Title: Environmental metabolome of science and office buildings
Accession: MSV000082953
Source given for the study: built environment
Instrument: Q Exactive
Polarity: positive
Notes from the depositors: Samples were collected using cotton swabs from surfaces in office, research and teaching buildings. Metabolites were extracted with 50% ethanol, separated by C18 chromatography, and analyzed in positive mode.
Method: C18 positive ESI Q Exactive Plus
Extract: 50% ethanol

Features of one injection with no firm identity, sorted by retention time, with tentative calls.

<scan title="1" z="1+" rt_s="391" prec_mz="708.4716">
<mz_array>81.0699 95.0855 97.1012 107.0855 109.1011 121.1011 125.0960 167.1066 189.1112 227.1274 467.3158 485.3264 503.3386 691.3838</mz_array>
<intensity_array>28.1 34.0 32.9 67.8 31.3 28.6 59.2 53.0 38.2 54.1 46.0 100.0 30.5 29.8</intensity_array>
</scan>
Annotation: Low-mass fragments fit 167.1066 C10H15O2+, 109.1011 C8H13+, 107.0855 C8H11+, 97.1012 C7H13+, 95.0855 C7H11+, 81.0699 C6H9+. No formula scored well. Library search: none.

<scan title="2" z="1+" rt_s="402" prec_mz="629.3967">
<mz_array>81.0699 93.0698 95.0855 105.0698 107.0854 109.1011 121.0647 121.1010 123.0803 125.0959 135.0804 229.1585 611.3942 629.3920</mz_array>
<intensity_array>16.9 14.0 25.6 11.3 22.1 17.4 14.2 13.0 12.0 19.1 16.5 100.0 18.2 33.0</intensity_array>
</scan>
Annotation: Low-mass fragments fit 135.0804 C9H11O+, 121.0647 C8H9O+, 109.1011 C8H13+, 107.0854 C8H11+, 105.0698 C8H9+, 95.0855 C7H11+, 93.0698 C7H9+, 81.0699 C6H9+. No formula scored well. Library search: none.

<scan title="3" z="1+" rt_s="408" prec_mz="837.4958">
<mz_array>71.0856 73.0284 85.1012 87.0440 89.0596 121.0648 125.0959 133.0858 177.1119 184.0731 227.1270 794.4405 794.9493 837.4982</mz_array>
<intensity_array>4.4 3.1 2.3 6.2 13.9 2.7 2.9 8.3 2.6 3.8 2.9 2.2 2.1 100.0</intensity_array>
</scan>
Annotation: Low-mass fragments fit 133.0858 C6H13O3+, 121.0648 C8H9O+, 89.0596 C4H9O2+, 87.0440 C4H7O2+, 85.1012 C6H13+, 73.0284 C3H5O2+, 71.0856 C5H11+. No formula scored well. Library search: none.

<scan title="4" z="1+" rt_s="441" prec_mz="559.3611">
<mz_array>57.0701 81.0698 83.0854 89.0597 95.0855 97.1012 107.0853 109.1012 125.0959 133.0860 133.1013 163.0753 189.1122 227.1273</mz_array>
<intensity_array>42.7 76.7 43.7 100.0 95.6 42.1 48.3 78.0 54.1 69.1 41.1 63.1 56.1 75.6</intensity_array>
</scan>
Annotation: Ranked ion formulas (unconfirmed): C33H51O7+, score 0.76. If right, neutral C33H50O7, [M+H]+. Assuming C33H51O7+: peaks explained: 227.1273 C12H19O4+, 189.1122 C9H17O4+, 163.0753 C10H11O2+, 133.1013 C10H13+, 109.1012 C8H13+, 107.0853 C8H11+, 97.1012 C7H13+, 95.0855 C7H11+, 83.0854 C6H11+, 81.0698 C6H9+, 57.0701 C4H9+. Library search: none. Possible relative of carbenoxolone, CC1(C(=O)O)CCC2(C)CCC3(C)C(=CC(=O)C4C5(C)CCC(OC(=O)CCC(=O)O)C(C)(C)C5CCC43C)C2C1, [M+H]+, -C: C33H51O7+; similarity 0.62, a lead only.

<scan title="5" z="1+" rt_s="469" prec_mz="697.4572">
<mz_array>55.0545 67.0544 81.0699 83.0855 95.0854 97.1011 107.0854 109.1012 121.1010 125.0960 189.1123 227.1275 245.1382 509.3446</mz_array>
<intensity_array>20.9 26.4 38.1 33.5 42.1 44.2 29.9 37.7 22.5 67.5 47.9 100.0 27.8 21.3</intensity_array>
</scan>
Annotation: Ranked ion formulas (unconfirmed): C44H61N2O5+, score 0.64. If right, neutral C44H60N2O5, [M+H]+. Assuming C44H61N2O5+: assigned ions: 245.1382 C12H21O5+, 227.1275 C12H19O4+, 189.1123 C9H17O4+, 109.1012 C8H13+, 107.0854 C8H11+, 97.1011 C7H13+, 95.0854 C7H11+, 83.0855 C6H11+, 81.0699 C6H9+, 67.0544 C5H7+, 55.0545 C4H7+. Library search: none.

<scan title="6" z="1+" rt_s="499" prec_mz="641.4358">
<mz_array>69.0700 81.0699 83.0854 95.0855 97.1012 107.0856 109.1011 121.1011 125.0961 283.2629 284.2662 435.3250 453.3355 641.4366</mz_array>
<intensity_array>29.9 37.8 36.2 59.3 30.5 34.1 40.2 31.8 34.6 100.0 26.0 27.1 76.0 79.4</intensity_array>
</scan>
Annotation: Low-mass fragments fit 109.1011 C8H13+, 107.0856 C8H11+, 97.1012 C7H13+, 95.0855 C7H11+, 83.0854 C6H11+, 81.0699 C6H9+, 69.0700 C5H9+. No formula scored well. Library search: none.

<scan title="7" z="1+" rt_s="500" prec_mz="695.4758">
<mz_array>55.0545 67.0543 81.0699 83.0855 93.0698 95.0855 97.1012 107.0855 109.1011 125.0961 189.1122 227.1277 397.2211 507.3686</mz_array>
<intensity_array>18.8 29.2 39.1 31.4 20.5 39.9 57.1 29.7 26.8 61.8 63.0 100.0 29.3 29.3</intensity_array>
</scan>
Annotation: Low-mass fragments fit 109.1011 C8H13+, 107.0855 C8H11+, 97.1012 C7H13+, 95.0855 C7H11+, 93.0698 C7H9+, 83.0855 C6H11+, 81.0699 C6H9+, 67.0543 C5H7+, 55.0545 C4H7+. Ranked ion formulas (unconfirmed): C38H68N2O7P+, score 0.29. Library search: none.

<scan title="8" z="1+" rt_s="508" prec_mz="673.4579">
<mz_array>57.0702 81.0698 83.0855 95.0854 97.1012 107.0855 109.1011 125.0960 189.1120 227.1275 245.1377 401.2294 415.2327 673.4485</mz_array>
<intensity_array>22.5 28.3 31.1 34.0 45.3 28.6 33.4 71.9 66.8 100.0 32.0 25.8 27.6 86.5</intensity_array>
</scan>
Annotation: Low-mass fragments fit 109.1011 C8H13+, 107.0855 C8H11+, 97.1012 C7H13+, 95.0854 C7H11+, 83.0855 C6H11+, 81.0698 C6H9+, 57.0702 C4H9+. No formula scored well. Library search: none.

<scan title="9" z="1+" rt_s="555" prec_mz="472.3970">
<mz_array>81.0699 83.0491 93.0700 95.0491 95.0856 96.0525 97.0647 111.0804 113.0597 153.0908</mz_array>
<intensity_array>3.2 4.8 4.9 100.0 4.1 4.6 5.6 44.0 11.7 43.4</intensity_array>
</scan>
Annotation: Best ion formula, uncertain: C25H55NNaO5+. This ion alone may not settle the call. Estimated probability 0.72.
Peaks:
83.0491 C5H7O+
93.0700 C7H9+
95.0491 C6H7O+
95.0856 C7H11+
97.0647 C6H9O+
111.0804 C7H11O+
113.0597 C6H9O2+
153.0908 C9H13O2+

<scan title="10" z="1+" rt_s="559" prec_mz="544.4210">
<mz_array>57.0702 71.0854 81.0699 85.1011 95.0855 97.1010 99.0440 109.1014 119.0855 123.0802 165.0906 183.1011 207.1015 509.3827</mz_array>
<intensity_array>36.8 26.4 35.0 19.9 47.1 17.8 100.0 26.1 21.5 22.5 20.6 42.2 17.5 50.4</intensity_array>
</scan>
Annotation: Ion C30H58NO7+, likely [M+NH4]+ of C30H54O7; structure open. Estimated probability 0.83.
Peaks:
57.0702 C4H9+
71.0854 C5H11+
81.0699 C6H9+
85.1011 C6H13+
95.0855 C7H11+
97.1010 C7H13+
99.0440 C5H7O2+
109.1014 C8H13+
119.0855 C9H11+
165.0906 C10H13O2+
183.1011 C10H15O3+
207.1015 C12H15O3+
509.3827 C30H53O6+ (loss of H2O + NH3)

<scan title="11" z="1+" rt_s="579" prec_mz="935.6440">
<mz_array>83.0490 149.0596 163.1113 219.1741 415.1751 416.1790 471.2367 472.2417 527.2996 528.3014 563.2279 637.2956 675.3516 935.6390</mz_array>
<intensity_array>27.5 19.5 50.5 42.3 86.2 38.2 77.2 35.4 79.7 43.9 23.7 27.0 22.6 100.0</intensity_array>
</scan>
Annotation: [M+NH4]+ of C56H84O10; best candidate, uncertain: CC(C)(C)c1cc(CCC(=O)OCC(CO)(COC(=O)CCc2cc(C(C)(C)C)c(O)c(C(C)(C)C)c2)COC(=O)CCc2cc(C(C)(C)C)c(O)c(C(C)(C)C)c2)cc(C(C)(C)C)c1O. The selected precursor is its M+1 isotope peak. Estimated probability 0.69.

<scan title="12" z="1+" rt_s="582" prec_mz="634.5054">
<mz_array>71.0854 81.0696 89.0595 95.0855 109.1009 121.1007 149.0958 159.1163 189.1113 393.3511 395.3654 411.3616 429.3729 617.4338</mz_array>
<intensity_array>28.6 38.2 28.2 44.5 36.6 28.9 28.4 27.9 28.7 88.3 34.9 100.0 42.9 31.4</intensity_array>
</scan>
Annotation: Low-mass fragments fit 159.1163 C12H15+, 149.0958 C10H13O+, 109.1009 C8H13+, 95.0855 C7H11+, 89.0595 C4H9O2+, 81.0696 C6H9+, 71.0854 C5H11+. No formula scored well. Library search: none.

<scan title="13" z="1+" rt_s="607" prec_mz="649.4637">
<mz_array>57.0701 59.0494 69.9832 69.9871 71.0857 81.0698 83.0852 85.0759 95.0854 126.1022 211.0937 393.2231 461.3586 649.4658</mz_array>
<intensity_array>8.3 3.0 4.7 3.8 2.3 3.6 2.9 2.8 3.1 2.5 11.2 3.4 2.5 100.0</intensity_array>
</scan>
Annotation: Best ion formula, uncertain: C36H66NaO8+.
Peaks:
57.0701 C4H9+
59.0494 C3H7O+
71.0857 C5H11+
81.0698 C6H9+
83.0852 C6H11+
95.0854 C7H11+
211.0937 C9H16NaO4+
461.3586 C27H50NaO4+ (loss of C9H16O4)
649.4658 C36H66NaO8+ precursor
